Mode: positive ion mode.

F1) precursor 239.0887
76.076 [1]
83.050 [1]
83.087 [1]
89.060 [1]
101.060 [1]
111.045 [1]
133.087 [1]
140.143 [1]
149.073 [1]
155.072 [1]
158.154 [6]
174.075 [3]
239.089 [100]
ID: Ion formula C10H16NaO5+; adduct and structure open. This ion alone may not settle the call. Observed at 198 s.

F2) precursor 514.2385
89.060 [23] C4H9O2+
107.071 [17] C4H11O3+
111.044 [31] C6H7O2+
128.071 [19] C6H10NO2+
129.055 [9] C6H9O3+
133.086 [9] C6H13O3+
149.071 [66] C8H9N2O+
150.075 [5]
155.070 [78]
156.073 [7]
173.081 [56] C8H13O4+
175.086 [30] C10H11N2O+
192.077 [38] C9H10N3O2+
193.097 [62] C10H13N2O2+
194.100 [6]
198.076 [7] C9H12NO4+
199.096 [6] C10H15O4+
217.107 [100] C10H17O5+
218.110 [11]
219.076 [32] C11H11N2O3+
236.103 [18] C11H14N3O3+
237.124 [14] C12H17N2O3+
255.134 [34] C12H19N2O4+
256.137 [5]
257.050 [8]
258.052 [6] C12H8N3O4+
259.107 [9] C14H15N2O3+
261.133 [22] C12H21O6+
281.113 [6] C13H17N2O5+
298.140 [6] C13H20N3O5+
299.161 [7] C14H23N2O5+
303.133 [5] C16H19N2O4+
365.170 [20] C18H25N2O6+
408.176 [20] C19H26N3O7+
409.194 [12]
471.233 [8] C22H35N2O9+
ID: Ion C23H36N3O10+, likely [M+H]+ of C23H35N3O10; structure open. Confidence 0.90. Observed at 198 s.

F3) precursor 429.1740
87.045 [7]
89.060 [34] C4H9O2+
90.064 [2]
103.076 [51] C5H11O2+
104.080 [2]
107.072 [4]
114.093 [2]
123.092 [3]
133.086 [18] C6H13O3+
134.091 [2]
147.101 [23] C7H15O3+
149.071 [14]
155.070 [5]
165.115 [2]
173.081 [4] C8H13O4+
177.112 [4] C8H17O4+
191.130 [2]
193.097 [8]
209.138 [3] C9H21O5+
219.076 [33]
220.080 [2]
237.086 [6]
239.149 [9] C10H23O6+
257.099 [35] C10H18NaO6+
258.104 [5]
281.113 [3]
283.115 [12] C12H20NaO6+
284.124 [2]
323.113 [3]
325.139 [4]
413.191 [6]
429.173 [100] C18H30NaO10+ precursor
ID: Tentative composition C18H30NaO10+. A better scan would help confirm this. Confidence 0.65. Observed at 199 s.
Structure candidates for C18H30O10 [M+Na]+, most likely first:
- O=C(O)CCCCC(=O)OCCOCCOCCOC(=O)CCCCC(=O)O (24%)
- none of these (76%)

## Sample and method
Species: Homo sapiens
Instrument: Q Exactive
Preparation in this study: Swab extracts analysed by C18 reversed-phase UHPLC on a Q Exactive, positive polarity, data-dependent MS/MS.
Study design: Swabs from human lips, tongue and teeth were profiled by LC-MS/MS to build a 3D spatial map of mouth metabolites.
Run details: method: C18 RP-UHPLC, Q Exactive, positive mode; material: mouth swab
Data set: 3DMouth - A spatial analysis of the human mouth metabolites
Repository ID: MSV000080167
